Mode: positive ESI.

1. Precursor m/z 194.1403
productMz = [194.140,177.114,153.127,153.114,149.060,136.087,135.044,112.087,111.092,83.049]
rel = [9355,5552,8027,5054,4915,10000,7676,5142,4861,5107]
ion = ["C9H16N5+ (precursor)","","","C7H13N4+ loss of C2H3N","","C7H10N3+ loss of C2H6N2","","C5H10N3+ loss of C4H6N2","C6H11N2+ loss of C3H5N3",""]
-> Tentative composition C9H16N5+. A better scan would help confirm this. (p = 0.86). Retention time: 702 s.

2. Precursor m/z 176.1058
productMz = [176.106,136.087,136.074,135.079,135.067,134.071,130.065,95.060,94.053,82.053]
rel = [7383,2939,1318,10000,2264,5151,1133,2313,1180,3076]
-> Mass differences fit C2H6O to 130.065. Low-mass fragments fit 136.087 C7H10N3+, 135.067 C6H7N4+, 134.071 C7H8N3+, 130.065 C9H8N+. Retention time: 703 s.

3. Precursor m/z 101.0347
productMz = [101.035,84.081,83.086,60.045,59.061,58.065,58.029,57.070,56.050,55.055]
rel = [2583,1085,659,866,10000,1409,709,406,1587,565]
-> Likely formula C3H4N2O2 ([M+H]+, ion C3H5N2O2+). Some main peaks are unassigned, so the spectrum may be mixed. Retention time: 705 s.

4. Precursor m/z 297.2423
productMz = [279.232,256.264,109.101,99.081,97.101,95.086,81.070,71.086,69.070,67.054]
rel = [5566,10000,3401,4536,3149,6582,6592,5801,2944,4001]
ion = ["C18H31O2+ loss of H2O","","C8H13+","C6H11O+","C7H13+","C7H11+","C6H9+","C5H11+","C5H9+","C5H7+"]
-> Composition C18H33O3+; not identified further. (p = 1.00). Retention time: 705 s.

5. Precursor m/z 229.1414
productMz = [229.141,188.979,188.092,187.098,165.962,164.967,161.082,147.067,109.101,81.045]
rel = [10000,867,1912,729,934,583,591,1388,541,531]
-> Tentative composition C10H22NaO4+. This ion alone may not settle the call. Retention time: 707 s.

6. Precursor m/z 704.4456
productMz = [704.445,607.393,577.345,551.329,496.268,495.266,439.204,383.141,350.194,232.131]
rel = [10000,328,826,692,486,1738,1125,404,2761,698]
ion = ["C36H63N3NaO9+ (precursor)","","C29H50N2NaO8+","C27H48N2NaO8+","","C23H40N2NaO8+","C19H32N2NaO8+","","C17H29NNaO5+","C12H19NNaO2+"]
-> [M+Na]+ of C36H63N3O9; a weak lead is Enniatin A2, CCC(C)C1C(=O)OC(C(C)C)C(=O)N(C)C(C(C)CC)C(=O)OC(C(C)C)C(=O)N(C)C(CC(C)C)C(=O)OC(C(C)C)C(=O)N1C or something close to it. Likely class: Peptidomimetics. (p = 0.52). Retention time: 708 s.
Ranked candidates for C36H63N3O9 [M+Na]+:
  Enniatin A, CCC(C)C1C(=O)OC(C(C)C)C(=O)N(C)C(C(C)CC)C(=O)OC(C(C)C)C(=O)N(C)C(C(C)CC)C(=O)OC(C(C)C)C(=O)N1C (0.22)
  Enniatin A2, CCC(C)C1C(=O)OC(C(C)C)C(=O)N(C)C(C(C)CC)C(=O)OC(C(C)C)C(=O)N(C)C(CC(C)C)C(=O)OC(C(C)C)C(=O)N1C (0.07)
  Enniatin C, CC(C)CC1C(=O)OC(C(C)C)C(=O)N(C)C(CC(C)C)C(=O)OC(C(C)C)C(=O)N(C)C(CC(C)C)C(=O)OC(C(C)C)C(=O)N1C (0.05)
  CCCCC1C(=O)OC(C(C)C)C(=O)N(C)C(C(C)CC)C(=O)OC(C(C)C)C(=O)N(C)C(C(C)CC)C(=O)OC(C(C)C)C(=O)N1C (in silico) (0.03)
  none of these (0.63)

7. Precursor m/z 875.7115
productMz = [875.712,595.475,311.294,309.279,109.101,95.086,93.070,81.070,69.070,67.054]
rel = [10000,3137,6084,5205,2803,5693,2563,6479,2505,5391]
ion = ["C55H96NaO6+ (precursor)","","C20H39O2+","C20H37O2+","C8H13+","C7H11+","C7H9+","C6H9+","C5H9+","C5H7+"]
-> Tentative composition C55H96NaO6+. This ion alone may not settle the call. (p = 0.64). Retention time: 709 s.

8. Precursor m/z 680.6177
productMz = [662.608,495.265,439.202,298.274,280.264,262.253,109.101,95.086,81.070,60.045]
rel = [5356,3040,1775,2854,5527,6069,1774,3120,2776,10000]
ion = ["C42H80NO4+ loss of H2O","","","C18H36NO2+","C18H34NO+","C18H32N+","C8H13+","C7H11+","C6H9+","C2H6NO+"]
-> Likely formula C42H81NO5 ([M+H]+, ion C42H82NO5+). (p = 0.84). Retention time: 712 s.

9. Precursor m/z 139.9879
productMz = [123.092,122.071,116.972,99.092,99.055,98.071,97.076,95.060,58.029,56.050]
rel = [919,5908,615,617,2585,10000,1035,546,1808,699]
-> Unassigned. Retention time: 713 s.

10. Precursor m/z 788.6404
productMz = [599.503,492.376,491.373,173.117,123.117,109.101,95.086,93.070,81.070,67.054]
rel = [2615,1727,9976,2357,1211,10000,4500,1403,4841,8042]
ion = ["C39H67O4+","","C30H51O5+","C9H17O3+","C9H15+","C8H13+","C7H11+","C7H9+","C6H9+","C5H7+"]
-> Likely formula C48H82O7 ([M+NH4]+, ion C48H86NO7+). Likely class: Glycerolipids. (p = 0.91). Retention time: 713 s.

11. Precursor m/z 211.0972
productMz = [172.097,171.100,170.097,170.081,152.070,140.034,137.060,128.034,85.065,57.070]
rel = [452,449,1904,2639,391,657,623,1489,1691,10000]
ion = ["","","","","","","C8H9O2+ loss of C3H6O2","","C5H9O+","C4H9+"]
-> Tentative composition C11H15O4+. (p = 0.59). Retention time: 715 s.

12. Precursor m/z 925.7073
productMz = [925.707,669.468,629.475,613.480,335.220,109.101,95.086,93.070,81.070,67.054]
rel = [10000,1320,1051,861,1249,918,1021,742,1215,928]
ion = ["C55H98NaO9+ (precursor)","C39H66NaO7+","C37H66NaO6+","C37H66NaO5+","C18H32NaO4+","C8H13+","C7H11+","C7H9+","C6H9+","C5H7+"]
-> Tentative composition C55H98NaO9+. (p = 0.57). Retention time: 716 s.

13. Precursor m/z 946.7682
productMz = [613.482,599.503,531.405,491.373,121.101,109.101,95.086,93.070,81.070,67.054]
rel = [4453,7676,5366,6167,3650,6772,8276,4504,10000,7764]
ion = ["C39H65O5+","C39H67O4+","C33H55O5+","C30H51O5+","C9H13+","C8H13+","C7H11+","C7H9+","C6H9+","C5H7+"]
-> Tentative composition C57H104NO9+. Retention time: 716 s.

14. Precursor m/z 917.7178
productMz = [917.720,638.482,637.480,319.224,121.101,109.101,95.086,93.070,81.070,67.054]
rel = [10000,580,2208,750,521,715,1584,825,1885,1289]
ion = ["C57H98NaO7+ (precursor)","","C39H66NaO5+","C18H32NaO3+","C9H13+","C8H13+","C7H11+","C7H9+","C6H9+","C5H7+"]
-> Likely formula C57H98O7 ([M+Na]+, ion C57H98NaO7+). (p = 0.71). Retention time: 717 s.

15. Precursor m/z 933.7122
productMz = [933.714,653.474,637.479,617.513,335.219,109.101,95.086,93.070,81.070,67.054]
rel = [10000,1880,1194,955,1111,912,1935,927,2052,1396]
ion = ["C57H98NaO8+ (precursor)","C39H66NaO6+","C39H66NaO5+","","C18H32NaO4+","C8H13+","C7H11+","C7H9+","C6H9+","C5H7+"]
-> Tentative composition C57H98NaO8+. Retention time: 718 s.

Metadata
Species: Alternaria
Acquired on: Q Exactive
Sample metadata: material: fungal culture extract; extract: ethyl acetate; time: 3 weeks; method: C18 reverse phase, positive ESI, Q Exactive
Data set: Chemical and Genetic Fungal Diversity
